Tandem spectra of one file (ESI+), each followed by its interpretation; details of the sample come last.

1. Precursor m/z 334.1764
84.081	0.241 C5H10N+
86.097	0.080 C5H12N+
116.071	1.000 C5H10NO2+
120.081	0.613 C8H10N+
125.071	0.099 C6H9N2O+
129.102	0.076 C6H13N2O+
136.076	0.245 C8H10NO+
165.055	0.105 C9H9O3+
171.076	0.156 C7H11N2O3+
174.055	0.235 C10H8NO2+
182.081	0.108 C9H12NO3+
187.108	0.267 C8H15N2O3+
191.118	0.194 C11H15N2O+
202.050	0.132 C11H8NO3+
Annotation: Tentative composition C17H24N3O4+. Possibly formed in the source. Estimated probability 0.63. It comes off at 3.1 min.

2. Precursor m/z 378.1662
95.050	0.096 C6H7O+
103.039	0.152 C4H7O3+
113.060	0.145 C6H9O2+
116.071	1.000 C5H10NO2+
120.081	0.527 C8H10N+
136.076	0.088 C8H10NO+
169.133	0.185 C9H17N2O+
197.128	0.071 C10H17N2O2+
217.097	0.146 C12H13N2O2+
231.097	0.166 C9H15N2O5+
233.132	0.176
235.108	0.101 C12H15N2O3+
263.102	0.074 C13H15N2O4+
279.134	0.425 C14H19N2O4+ (C4H5NO2 lost)
Annotation: Tentatively Phe-Asp-Pro, NC(Cc1ccccc1)C(=O)NC(CC(=O)O)C(=O)N1CCCC1C(=O)O or a related isomer (C18H23N3O6, [M+H]+). Likely class: Carboxylic acids and derivatives. Estimated probability 0.60. It comes off at 3.0 min.
Structure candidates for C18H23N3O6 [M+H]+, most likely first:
- Phe-Asp-Pro, NC(Cc1ccccc1)C(=O)NC(CC(=O)O)C(=O)N1CCCC1C(=O)O 60%
- not listed 40%

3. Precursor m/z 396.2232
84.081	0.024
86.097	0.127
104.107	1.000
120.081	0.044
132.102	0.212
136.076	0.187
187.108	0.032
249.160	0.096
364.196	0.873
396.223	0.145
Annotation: Tentative formulas, best first: C17H34NO9+, score 0.51. Fragments with one fitting formula: 136.076 C8H10NO+, 132.102 C6H14NO2+, 104.107 C5H14NO+, 86.097 C5H12N+. Commonly read as 136.076 (tyrosine immonium), 104.107 (choline), though other structures fit. It comes off at 2.8 min.

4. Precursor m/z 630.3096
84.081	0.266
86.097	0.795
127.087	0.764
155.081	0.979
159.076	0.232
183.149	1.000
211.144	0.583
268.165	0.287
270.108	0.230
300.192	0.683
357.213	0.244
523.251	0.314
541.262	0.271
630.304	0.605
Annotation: Fragments with one fitting formula: 159.076 C6H11N2O3+, 155.081 C7H11N2O2+, 127.087 C6H11N2O+, 86.097 C5H12N+, 84.081 C5H10N+. Commonly read as 86.097 (leucine or isoleucine immonium), 84.081 (lysine or pipecolate immonium), though other structures fit. It comes off at 3.1 min.

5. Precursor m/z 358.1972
84.045	0.111 C4H6NO+
84.081	0.066 C5H10N+
86.097	0.330 C5H12N+
102.055	0.085 C4H8NO2+
116.071	1.000 C5H10NO2+
129.066	0.062 C5H9N2O2+
129.102	0.051 C6H13N2O+
132.102	0.033
141.066	0.037
170.118	0.040 C9H16NO2+
197.129	0.193 C10H17N2O2+
215.139	0.435 C10H19N2O3+
225.123	0.048 C11H17N2O3+
243.134	0.077 C11H19N2O4+
Annotation: Tentatively Glu-Leu-Pro, CC(C)CC(NC(=O)C(N)CCC(=O)O)C(=O)N1CCCC1C(=O)O or a related isomer (C16H27N3O6, [M+H]+). Likely class: Carboxylic acids and derivatives. Estimated probability 0.51. It comes off at 3.0 min.
Structure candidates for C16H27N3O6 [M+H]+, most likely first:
- Glu-Leu-Pro, CC(C)CC(NC(=O)C(N)CCC(=O)O)C(=O)N1CCCC1C(=O)O 27%
- Glu-Ile-Pro, CCC(C)C(NC(=O)C(N)CCC(=O)O)C(=O)N1CCCC1C(=O)O 12%
- not listed 61%

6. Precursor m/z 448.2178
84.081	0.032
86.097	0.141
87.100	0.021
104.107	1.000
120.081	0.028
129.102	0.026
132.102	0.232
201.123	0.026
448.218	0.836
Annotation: Fragments with one fitting formula: 132.102 C6H14NO2+, 104.107 C5H14NO+, 86.097 C5H12N+. Commonly read as 104.107 (choline), though other structures fit. It comes off at 3.0 min.

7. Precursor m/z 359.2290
84.045	0.104 C4H6NO+
84.081	0.122 C5H10N+
86.097	1.000 C5H12N+
118.086	0.163 C5H12NO2+
129.066	0.087 C5H9N2O2+
129.102	0.198 C6H13N2O+
143.118	0.129 C7H15N2O+
157.134	0.169 C8H17N2O+
171.113	0.110 C8H15N2O2+
185.128	0.097 C9H17N2O2+
189.123	0.138 C8H17N2O3+
196.144	0.209 C10H18N3O+
197.128	0.157 C10H17N2O2+
203.139	0.097 C9H19N2O3+
Annotation: Ion C16H31N4O5+, likely [M+H]+ of C16H30N4O5; structure open. Estimated probability 0.86. It comes off at 2.9 min.

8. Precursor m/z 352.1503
84.045	0.121 C4H6NO+
84.081	0.153 C5H10N+
86.097	0.322 C5H12N+
102.055	0.102 C4H8NO2+
120.081	1.000 C8H10N+
129.102	0.134 C6H13N2O+
136.076	0.400 C8H10NO+
141.066	0.728 C6H9N2O2+
159.076	0.436 C6H11N2O3+
166.086	0.773 C9H12NO2+
187.071	0.350 C7H11N2O4+
207.113	0.246 C11H15N2O2+
235.108	0.158 C12H15N2O3+
281.113	0.109 C13H17N2O5+ (C3H5NO lost)
Annotation: Tentatively Ala-Asp-Phe, CC(N)C(=O)NC(CC(=O)O)C(=O)NC(Cc1ccccc1)C(=O)O or a related isomer (C16H21N3O6, [M+H]+). Estimated probability 0.64. It comes off at 2.8 min.
Structure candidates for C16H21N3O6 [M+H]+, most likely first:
- Ala-Asp-Phe, CC(N)C(=O)NC(CC(=O)O)C(=O)NC(Cc1ccccc1)C(=O)O 64%
- not listed 36%

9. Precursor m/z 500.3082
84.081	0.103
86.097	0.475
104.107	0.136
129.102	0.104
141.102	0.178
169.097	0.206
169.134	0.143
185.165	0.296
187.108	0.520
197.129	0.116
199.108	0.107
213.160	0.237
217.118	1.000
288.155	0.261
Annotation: Fragments with one fitting formula: 169.134 C9H17N2O+, 169.097 C8H13N2O2+, 141.102 C7H13N2O+, 129.102 C6H13N2O+, 104.107 C5H14NO+, 86.097 C5H12N+, 84.081 C5H10N+. Commonly read as 86.097 (leucine or isoleucine immonium), though other structures fit. It comes off at 3.1 min.

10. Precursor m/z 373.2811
84.081	0.611 C5H10N+
86.097	0.272 C5H12N+
101.108	0.044 C5H13N2+
129.102	1.000 C6H13N2O+
143.118	0.035
197.165	0.125 C11H21N2O+
203.139	0.030
224.176	0.039
225.160	0.025
242.186	0.090 C12H24N3O2+
245.186	0.043 C12H25N2O3+
373.281	0.204 C18H37N4O4+ precursor
Annotation: Tentatively Leu-Lys-Leu, CC(C)CC(N)C(=O)NC(CCCCN)C(=O)NC(CC(C)C)C(=O)O or a related isomer (C18H36N4O4, [M+H]+). Likely class: Polypeptides. Estimated probability 0.52. It comes off at 2.8 min.

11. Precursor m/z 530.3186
86.097	1.000 C5H12N+
169.134	0.541 C9H17N2O+
183.149	0.673 C10H19N2O+
187.108	0.136 C8H15N2O3+
197.129	0.660 C10H17N2O2+
203.103	0.139 C8H15N2O4+
211.144	0.335 C11H19N2O2+
215.139	0.164 C10H19N2O3+
221.113	0.159 C8H17N2O5+
231.097	0.128 C9H15N2O5+
310.212	0.196 C16H28N3O3+
312.192	0.156 C15H26N3O4+
431.250	0.184 C19H35N4O7+ (C5H9NO lost)
530.322	0.428 C24H44N5O8+ precursor
Annotation: Tentative composition C24H44N5O8+. The call may need more than this one scan. Estimated probability 0.58. It comes off at 3.1 min.

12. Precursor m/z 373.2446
84.045	0.053 C4H6NO+
84.081	0.308 C5H10N+
86.097	1.000 C5H12N+
116.071	0.039
129.102	0.427 C6H13N2O+
143.118	0.288 C7H15N2O+
157.134	0.084 C8H17N2O+
171.113	0.198 C8H15N2O2+
185.128	0.056 C9H17N2O2+
189.124	0.042 C8H17N2O3+
199.180	0.099 C11H23N2O+
203.139	0.293 C9H19N2O3+
229.155	0.088 C11H21N2O3+
284.197	0.041 C14H26N3O3+ (C3H7NO2 lost)
Annotation: Ion C17H33N4O5+, likely [M+H]+ of C17H32N4O5; structure open. Estimated probability 0.88. It comes off at 3.0 min.

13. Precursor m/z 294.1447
84.045	0.035
84.081	0.094 C5H10N+
86.097	0.191 C5H12N+
101.071	0.298 C4H9N2O+
120.081	1.000 C8H10N+
129.066	0.185 C5H9N2O2+
129.102	0.094 C6H13N2O+
130.086	0.025
131.049	0.022
132.081	0.028
147.113	0.036
166.086	0.917 C9H12NO2+
177.102	0.136 C10H13N2O+
223.108	0.273 C11H15N2O3+ (C3H5NO lost)
Annotation: [M+H]+ of C14H19N3O4; probably Ala-Gly-Phe, CC(N)C(=O)NCC(=O)NC(Cc1ccccc1)C(=O)O or a near isomer. Likely class: Polypeptides. Estimated probability 0.75. It comes off at 2.8 min.
Structure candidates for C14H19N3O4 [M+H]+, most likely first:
- Ala-Gly-Phe, CC(N)C(=O)NCC(=O)NC(Cc1ccccc1)C(=O)O 75%
- not listed 25%

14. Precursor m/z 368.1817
84.045	0.100 C4H6NO+
84.081	0.142 C5H10N+
86.097	0.164 C5H12N+
112.076	0.214 C6H10NO+
120.081	0.431 C8H10N+
129.102	0.128 C6H13N2O+
130.086	1.000 C6H12NO2+
136.076	0.156 C8H10NO+
157.097	0.389 C7H13N2O2+
166.086	0.283 C9H12NO2+
175.108	0.673 C7H15N2O3+
203.103	0.536 C8H15N2O4+
267.134	0.117 C13H19N2O4+
306.145	0.212 C15H20N3O4+ (C2H6O2 lost)
Annotation: Tentatively Thr-Thr-Phe, CC(O)C(N)C(=O)NC(C(=O)NC(Cc1ccccc1)C(=O)O)C(C)O or a related isomer (C17H25N3O6, [M+H]+). Likely class: Polypeptides. Estimated probability 0.65. It comes off at 2.9 min.
Structure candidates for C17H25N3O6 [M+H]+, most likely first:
- Thr-Thr-Phe, CC(O)C(N)C(=O)NC(C(=O)NC(Cc1ccccc1)C(=O)O)C(C)O 65%
- not listed 35%

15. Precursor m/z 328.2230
84.081	0.059 C5H10N+
86.097	0.868 C5H12N+
116.071	1.000 C5H10NO2+
129.102	0.064 C6H13N2O+
141.102	0.022
147.113	0.031
157.134	0.036
185.165	0.663 C10H21N2O+
213.160	0.222 C11H21N2O2+
315.203	0.041
Annotation: Tentatively Leu-Val-Pro, CC(C)CC(N)C(=O)NC(C(=O)N1CCCC1C(=O)O)C(C)C or a related isomer (C16H29N3O4, [M+H]+). Likely class: Carboxylic acids and derivatives. Estimated probability 0.52. It comes off at 3.1 min.
Structure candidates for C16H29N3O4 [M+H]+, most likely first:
- Ile-Val-Pro, CCC(C)C(N)C(=O)NC(C(=O)N1CCCC1C(=O)O)C(C)C 10%
- Val-Ile-Pro, CCC(C)C(NC(=O)C(N)C(C)C)C(=O)N1CCCC1C(=O)O 8%
- Leu-Val-Pro, CC(C)CC(N)C(=O)NC(C(=O)N1CCCC1C(=O)O)C(C)C 6%
- Val-Leu-Pro, CC(C)CC(NC(=O)C(N)C(C)C)C(=O)N1CCCC1C(=O)O 4%
- not listed 72%

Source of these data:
Source given for the study: environmental samples
Instrument: Q Exactive
Setting: sea foam
Extract: PPL solid-phase extraction
Method: positive mode
Material: seawater dissolved organic matter
Data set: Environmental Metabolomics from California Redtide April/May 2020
